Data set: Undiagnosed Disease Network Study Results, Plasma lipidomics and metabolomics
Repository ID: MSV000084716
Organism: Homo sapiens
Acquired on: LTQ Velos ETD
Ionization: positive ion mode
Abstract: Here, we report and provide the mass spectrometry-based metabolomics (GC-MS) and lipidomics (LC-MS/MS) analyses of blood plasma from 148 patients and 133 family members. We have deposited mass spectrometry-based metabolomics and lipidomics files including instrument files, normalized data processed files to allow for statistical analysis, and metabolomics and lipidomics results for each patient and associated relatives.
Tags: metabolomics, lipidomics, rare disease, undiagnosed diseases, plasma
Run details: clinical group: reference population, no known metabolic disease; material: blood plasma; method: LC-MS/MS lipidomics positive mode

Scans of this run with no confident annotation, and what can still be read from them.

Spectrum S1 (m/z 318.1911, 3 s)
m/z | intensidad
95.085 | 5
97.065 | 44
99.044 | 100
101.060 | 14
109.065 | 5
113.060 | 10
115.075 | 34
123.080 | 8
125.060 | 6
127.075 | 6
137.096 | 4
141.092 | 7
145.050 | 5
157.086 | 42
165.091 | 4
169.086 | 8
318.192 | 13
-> Likely formula C15H24O6 ([M+NH4]+, ion C15H28NO6+). Estimated probability 0.87.
Structure candidates for C15H24O6 [M+NH4]+, most likely first: CC=COC1C(C2COC(C)(C)O2)OC2OC(C)(C)OC21, p=0.11; not listed, p=0.89
Annotated peaks: 318.192 C15H28NO6+ precursor; 169.086 C9H13O3+; 165.091 C10H13O2+; 157.086 C8H13O3+; 145.050 C6H9O4+; 141.092 C8H13O2+; 137.096 C9H13O+; 127.075 C7H11O2+; 125.060 C7H9O2+; 123.080 C8H11O+; 115.075 C6H11O2+; 113.060 C6H9O2+; 109.065 C7H9O+; 101.060 C5H9O2+; 99.044 C5H7O2+; 97.065 C6H9O+; 95.085 C7H11+

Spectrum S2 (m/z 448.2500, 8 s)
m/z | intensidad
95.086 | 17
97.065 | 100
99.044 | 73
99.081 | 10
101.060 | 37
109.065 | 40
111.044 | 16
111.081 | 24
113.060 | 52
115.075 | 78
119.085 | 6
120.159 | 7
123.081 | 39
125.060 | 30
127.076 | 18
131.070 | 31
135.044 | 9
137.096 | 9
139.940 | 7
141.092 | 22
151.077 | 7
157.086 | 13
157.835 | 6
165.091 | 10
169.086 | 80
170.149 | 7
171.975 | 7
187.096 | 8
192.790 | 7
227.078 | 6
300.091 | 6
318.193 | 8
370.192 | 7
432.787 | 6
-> Small ions: 157.086 C8H13O3+, 141.092 C8H13O2+, 131.070 C6H11O3+, 127.076 C7H11O2+, 125.060 C7H9O2+, 123.081 C8H11O+, 119.085 C9H11+, 115.075 C6H11O2+, 113.060 C6H9O2+, 111.081 C7H11O+, 111.044 C6H7O2+, 109.065 C7H9O+, 101.060 C5H9O2+, 99.081 C6H11O+, 95.086 C7H11+. Formula candidates: C28H34NO4+ (100% of fragment height). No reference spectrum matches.

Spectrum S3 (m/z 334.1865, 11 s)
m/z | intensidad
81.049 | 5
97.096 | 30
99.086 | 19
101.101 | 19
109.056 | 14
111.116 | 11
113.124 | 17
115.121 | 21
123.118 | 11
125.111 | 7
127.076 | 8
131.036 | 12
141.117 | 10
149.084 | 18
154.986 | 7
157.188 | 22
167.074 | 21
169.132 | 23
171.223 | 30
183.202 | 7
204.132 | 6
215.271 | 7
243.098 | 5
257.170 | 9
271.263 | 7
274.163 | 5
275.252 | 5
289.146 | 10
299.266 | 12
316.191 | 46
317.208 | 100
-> Small ions: 127.076 C7H11O2+, 123.118 C9H15+, 111.116 C8H15+. No formula scored well. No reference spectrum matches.

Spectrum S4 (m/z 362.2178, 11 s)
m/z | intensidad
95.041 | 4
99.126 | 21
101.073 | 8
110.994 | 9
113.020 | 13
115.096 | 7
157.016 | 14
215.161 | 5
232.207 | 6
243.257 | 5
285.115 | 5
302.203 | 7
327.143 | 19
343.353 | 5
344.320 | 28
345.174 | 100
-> Ion formula probably C17H32NO7+. This scan alone may not settle the call. Much of the strong signal is not assigned to this ion.

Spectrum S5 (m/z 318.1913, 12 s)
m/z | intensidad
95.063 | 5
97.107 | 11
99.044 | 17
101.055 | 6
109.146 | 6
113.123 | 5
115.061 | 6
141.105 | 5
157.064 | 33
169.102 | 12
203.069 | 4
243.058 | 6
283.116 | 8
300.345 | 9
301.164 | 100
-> Ion formula probably C15H28NO6+. This scan alone may not settle the call. Estimated probability 0.78.
Annotated peaks: 301.164 C15H25O6+; 169.102 C13H13+; 157.064 C11H9O+; 99.044 C5H7O2+

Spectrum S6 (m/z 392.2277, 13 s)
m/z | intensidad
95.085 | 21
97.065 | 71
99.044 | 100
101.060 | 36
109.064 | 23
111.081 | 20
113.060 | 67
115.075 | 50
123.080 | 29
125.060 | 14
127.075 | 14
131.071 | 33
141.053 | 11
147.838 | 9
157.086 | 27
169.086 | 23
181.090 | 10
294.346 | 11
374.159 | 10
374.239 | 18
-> Ion formula probably C18H34NO8+. Estimated probability 0.64.
Annotated peaks: 169.086 C9H13O3+; 157.086 C8H13O3+; 131.071 C6H11O3+; 127.075 C7H11O2+; 125.060 C7H9O2+; 123.080 C8H11O+; 115.075 C6H11O2+; 113.060 C6H9O2+; 111.081 C7H11O+; 109.064 C7H9O+; 101.060 C5H9O2+; 99.044 C5H7O2+; 97.065 C6H9O+; 95.085 C7H11+

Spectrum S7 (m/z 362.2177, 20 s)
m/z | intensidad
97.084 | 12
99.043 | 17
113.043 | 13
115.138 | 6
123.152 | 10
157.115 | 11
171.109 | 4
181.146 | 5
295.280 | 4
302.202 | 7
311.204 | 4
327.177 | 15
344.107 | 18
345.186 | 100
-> The ion is C17H32NO7+. This scan alone may not settle the call.

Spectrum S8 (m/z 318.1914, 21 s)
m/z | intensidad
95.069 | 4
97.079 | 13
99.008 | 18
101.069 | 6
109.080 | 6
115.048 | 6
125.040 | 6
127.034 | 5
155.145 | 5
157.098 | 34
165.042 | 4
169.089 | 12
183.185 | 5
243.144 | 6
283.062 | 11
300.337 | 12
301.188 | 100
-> The ion is C15H28NO6+. This scan alone may not settle the call. Estimated probability 0.97.
Annotated peaks: 169.089 C12H11N+•; 99.008 C4H3O3+

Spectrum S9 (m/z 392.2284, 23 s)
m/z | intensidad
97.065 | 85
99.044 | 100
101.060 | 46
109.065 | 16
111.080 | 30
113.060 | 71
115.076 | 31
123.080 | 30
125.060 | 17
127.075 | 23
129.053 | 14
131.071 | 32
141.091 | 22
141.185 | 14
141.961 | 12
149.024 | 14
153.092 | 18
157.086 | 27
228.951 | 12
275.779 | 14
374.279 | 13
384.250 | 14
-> Ion formula probably C18H34NO8+. Estimated probability 0.64.
Annotated peaks: 157.086 C8H13O3+; 153.092 C9H13O2+; 149.024 C8H5O3+; 141.091 C8H13O2+; 131.071 C6H11O3+; 127.075 C7H11O2+; 125.060 C7H9O2+; 123.080 C8H11O+; 115.076 C6H11O2+; 113.060 C6H9O2+; 111.080 C7H11O+; 109.065 C7H9O+; 101.060 C5H9O2+; 99.044 C5H7O2+; 97.065 C6H9O+

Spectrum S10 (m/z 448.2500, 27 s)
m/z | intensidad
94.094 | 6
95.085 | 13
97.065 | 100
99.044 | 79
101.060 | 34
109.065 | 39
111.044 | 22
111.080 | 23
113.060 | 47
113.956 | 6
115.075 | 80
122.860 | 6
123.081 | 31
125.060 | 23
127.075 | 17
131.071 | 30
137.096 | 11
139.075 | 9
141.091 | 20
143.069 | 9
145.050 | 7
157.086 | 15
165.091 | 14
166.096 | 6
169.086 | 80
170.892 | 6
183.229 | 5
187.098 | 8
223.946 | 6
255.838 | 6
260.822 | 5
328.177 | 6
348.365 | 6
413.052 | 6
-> Small ions: 157.086 C8H13O3+, 141.091 C8H13O2+, 131.071 C6H11O3+, 125.060 C7H9O2+, 123.081 C8H11O+, 115.075 C6H11O2+, 113.060 C6H9O2+, 111.080 C7H11O+, 111.044 C6H7O2+, 109.065 C7H9O+, 101.060 C5H9O2+, 95.085 C7H11+. Formula candidates: C25H38NO4S+ (97% of fragment height); C28H34NO4+ (97% of fragment height). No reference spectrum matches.

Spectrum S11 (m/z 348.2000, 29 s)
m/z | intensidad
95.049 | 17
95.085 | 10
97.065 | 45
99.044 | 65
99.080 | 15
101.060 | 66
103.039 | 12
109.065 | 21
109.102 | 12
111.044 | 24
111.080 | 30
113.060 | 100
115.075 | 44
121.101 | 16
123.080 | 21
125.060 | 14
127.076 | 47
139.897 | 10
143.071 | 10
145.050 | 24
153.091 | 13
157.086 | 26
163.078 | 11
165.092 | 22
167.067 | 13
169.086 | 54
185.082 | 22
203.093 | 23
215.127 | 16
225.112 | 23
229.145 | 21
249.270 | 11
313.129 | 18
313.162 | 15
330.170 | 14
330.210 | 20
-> Likely formula C16H26O7 ([M+NH4]+, ion C16H30NO7+). Estimated probability 0.78.
Annotated peaks: 229.145 C12H21O4+; 185.082 C9H13O4+; 169.086 C9H13O3+; 157.086 C8H13O3+; 153.091 C9H13O2+; 145.050 C6H9O4+; 127.076 C7H11O2+; 125.060 C7H9O2+; 123.080 C8H11O+; 121.101 C9H13+; 115.075 C6H11O2+; 113.060 C6H9O2+; 111.080 C7H11O+; 111.044 C6H7O2+; 109.102 C8H13+; 109.065 C7H9O+; 103.039 C4H7O3+; 101.060 C5H9O2+; 99.080 C6H11O+; 99.044 C5H7O2+; 97.065 C6H9O+; 95.085 C7H11+; 95.049 C6H7O+

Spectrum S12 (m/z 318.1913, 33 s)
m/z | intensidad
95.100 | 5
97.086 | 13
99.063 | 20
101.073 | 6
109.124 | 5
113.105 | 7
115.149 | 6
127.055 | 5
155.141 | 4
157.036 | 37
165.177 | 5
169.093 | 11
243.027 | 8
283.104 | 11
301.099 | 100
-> The ion is C15H28NO6+. This scan alone may not settle the call. Much of the strong signal is not assigned to this ion.

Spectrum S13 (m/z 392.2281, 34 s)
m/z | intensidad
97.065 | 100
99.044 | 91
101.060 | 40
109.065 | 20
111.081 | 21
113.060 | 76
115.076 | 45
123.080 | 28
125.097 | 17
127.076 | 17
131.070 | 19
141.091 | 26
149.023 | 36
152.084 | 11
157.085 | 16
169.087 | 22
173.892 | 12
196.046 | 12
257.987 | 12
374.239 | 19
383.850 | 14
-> Ion formula probably C18H34NO8+. Estimated probability 0.64.
Annotated peaks: 196.046 C5H10NO7+; 169.087 C9H13O3+; 152.084 C9H12O2+•; 149.023 C8H5O3+; 141.091 C8H13O2+; 131.070 C6H11O3+; 127.076 C7H11O2+; 125.097 C8H13O+; 123.080 C8H11O+; 115.076 C6H11O2+; 113.060 C6H9O2+; 111.081 C7H11O+; 109.065 C7H9O+; 101.060 C5H9O2+; 99.044 C5H7O2+; 97.065 C6H9O+

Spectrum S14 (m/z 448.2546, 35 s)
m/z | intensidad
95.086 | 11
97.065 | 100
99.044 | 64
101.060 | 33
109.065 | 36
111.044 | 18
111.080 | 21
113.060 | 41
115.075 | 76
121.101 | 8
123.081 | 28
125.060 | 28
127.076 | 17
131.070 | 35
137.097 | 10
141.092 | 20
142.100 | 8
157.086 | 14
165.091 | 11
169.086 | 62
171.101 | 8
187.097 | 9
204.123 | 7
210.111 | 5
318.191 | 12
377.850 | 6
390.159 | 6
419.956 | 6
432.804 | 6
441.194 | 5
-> Ion formula probably C21H38NO9+. Estimated probability 0.59.
Annotated peaks: 318.191 C15H28NO6+; 204.123 C9H18NO4+; 187.097 C9H15O4+; 171.101 C9H15O3+; 169.086 C9H13O3+; 165.091 C10H13O2+; 157.086 C8H13O3+; 141.092 C8H13O2+; 137.097 C9H13O+; 131.070 C6H11O3+; 127.076 C7H11O2+; 125.060 C7H9O2+; 123.081 C8H11O+; 121.101 C9H13+; 115.075 C6H11O2+; 113.060 C6H9O2+; 111.080 C7H11O+; 111.044 C6H7O2+; 109.065 C7H9O+; 101.060 C5H9O2+; 99.044 C5H7O2+; 97.065 C6H9O+; 95.086 C7H11+

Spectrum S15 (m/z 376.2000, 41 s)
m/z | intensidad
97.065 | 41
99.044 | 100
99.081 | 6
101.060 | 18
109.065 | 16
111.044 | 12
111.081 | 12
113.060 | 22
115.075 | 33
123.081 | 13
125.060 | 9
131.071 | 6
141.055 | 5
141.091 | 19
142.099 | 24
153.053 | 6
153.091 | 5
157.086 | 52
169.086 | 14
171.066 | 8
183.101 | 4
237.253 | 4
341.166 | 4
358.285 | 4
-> Small ions: 157.086 C8H13O3+, 141.091 C8H13O2+, 141.055 C7H9O3+, 131.071 C6H11O3+, 125.060 C7H9O2+, 123.081 C8H11O+, 115.075 C6H11O2+, 111.081 C7H11O+, 111.044 C6H7O2+, 109.065 C7H9O+, 99.081 C6H11O+. No formula scored well. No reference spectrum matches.

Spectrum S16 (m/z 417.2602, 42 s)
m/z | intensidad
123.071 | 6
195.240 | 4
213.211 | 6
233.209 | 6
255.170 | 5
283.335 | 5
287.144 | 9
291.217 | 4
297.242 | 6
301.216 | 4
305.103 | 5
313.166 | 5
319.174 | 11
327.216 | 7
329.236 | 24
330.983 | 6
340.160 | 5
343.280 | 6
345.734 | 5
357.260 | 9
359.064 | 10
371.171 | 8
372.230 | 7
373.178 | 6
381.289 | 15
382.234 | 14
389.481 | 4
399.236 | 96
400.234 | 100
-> Ion formula probably C21H33N6O3+.
